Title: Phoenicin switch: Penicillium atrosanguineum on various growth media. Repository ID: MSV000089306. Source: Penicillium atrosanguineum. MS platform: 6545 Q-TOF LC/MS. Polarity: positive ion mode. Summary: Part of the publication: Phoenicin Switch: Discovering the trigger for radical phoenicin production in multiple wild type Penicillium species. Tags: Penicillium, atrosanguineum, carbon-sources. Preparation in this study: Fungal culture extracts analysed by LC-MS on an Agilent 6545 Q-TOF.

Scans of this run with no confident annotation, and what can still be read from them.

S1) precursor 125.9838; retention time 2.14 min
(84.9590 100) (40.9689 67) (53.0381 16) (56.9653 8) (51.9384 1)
Likely inorganic or metal-containing ion. (p = 0.80)

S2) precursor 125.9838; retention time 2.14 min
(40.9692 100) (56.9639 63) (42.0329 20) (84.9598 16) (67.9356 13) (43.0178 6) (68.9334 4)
Likely inorganic or metal-containing ion. (p = 0.80)

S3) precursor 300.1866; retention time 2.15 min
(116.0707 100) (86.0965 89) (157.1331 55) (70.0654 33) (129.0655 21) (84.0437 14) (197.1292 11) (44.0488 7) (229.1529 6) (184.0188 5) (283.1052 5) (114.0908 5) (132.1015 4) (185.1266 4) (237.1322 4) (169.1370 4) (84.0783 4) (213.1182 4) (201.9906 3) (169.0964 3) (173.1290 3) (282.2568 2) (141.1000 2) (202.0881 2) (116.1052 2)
Fragments with one fitting formula: 86.0965 C5H12N+, 84.0437 C4H6NO+, 70.0654 C4H8N+, 44.0488 C2H6N+.

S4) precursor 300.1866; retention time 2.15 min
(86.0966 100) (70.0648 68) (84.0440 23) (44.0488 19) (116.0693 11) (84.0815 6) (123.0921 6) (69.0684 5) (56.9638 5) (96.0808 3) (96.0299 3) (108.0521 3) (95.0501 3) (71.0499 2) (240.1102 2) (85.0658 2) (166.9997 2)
Fragments with one fitting formula: 123.0921 C7H11N2+, 86.0966 C5H12N+, 84.0815 C5H10N+, 84.0440 C4H6NO+, 70.0648 C4H8N+, 44.0488 C2H6N+.

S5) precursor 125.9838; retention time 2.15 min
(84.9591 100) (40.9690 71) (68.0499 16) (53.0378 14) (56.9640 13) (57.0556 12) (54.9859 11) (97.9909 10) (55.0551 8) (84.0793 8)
Likely inorganic or metal-containing ion. A better scan would help confirm this. (p = 0.78)

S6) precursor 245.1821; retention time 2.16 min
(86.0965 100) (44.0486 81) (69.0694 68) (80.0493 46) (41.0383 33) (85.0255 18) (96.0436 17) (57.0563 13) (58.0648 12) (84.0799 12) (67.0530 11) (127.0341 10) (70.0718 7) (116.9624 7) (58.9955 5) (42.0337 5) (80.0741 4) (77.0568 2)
Fragments with one fitting formula: 44.0486 C2H6N+, 41.0383 C3H5+.

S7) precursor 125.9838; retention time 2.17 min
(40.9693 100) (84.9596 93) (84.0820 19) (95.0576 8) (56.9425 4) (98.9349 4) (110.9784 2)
Likely inorganic or metal-containing ion. A better scan would help confirm this. (p = 0.77)

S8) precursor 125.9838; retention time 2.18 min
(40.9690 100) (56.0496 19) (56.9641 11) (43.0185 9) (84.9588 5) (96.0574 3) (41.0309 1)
Likely inorganic or metal-containing ion. A better scan would help confirm this. (p = 0.78)
